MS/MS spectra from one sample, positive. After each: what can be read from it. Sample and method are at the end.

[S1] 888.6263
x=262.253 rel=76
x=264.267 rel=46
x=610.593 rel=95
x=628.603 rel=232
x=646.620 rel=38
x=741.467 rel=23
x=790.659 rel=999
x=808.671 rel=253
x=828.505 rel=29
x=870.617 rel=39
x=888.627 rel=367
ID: A weak lead: SHexCer 42:3;O2, C48H89NO11S, [M+H]+. It comes off at 385 s.
Peak formulas, by exact mass: 888.627: C48H90NO11S+ (precursor); 790.659: C48H88NO7+ (loss of H2O4S); 264.267: C18H34N+; 262.253: C18H32N+

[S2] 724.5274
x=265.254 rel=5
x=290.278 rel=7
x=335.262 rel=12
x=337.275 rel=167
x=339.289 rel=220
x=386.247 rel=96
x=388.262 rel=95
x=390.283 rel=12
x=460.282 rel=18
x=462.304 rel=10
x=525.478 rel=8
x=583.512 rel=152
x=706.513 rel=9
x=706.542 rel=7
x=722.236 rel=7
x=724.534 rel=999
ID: Formula: undetermined. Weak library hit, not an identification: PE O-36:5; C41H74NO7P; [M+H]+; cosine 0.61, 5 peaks. It comes off at 386 s.

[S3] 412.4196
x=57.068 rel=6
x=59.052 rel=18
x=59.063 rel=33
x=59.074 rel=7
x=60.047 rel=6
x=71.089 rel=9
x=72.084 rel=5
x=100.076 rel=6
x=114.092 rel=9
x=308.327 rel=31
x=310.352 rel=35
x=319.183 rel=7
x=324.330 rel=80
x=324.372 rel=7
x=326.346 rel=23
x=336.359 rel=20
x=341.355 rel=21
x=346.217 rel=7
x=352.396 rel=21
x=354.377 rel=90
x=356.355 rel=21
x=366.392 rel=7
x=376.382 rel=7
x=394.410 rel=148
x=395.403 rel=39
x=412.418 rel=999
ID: Neutral losses: C4H8 to 356.355, C2H4O2 to 352.396. Small ions: 114.092 C6H12NO+. Formula: undetermined. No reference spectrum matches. It comes off at 388 s.

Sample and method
Sample origin: Mus musculus
Treatment: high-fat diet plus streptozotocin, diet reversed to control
Time: 24 weeks of age
Material: dorsal root ganglia
Strain: C57BL/6
Dataset: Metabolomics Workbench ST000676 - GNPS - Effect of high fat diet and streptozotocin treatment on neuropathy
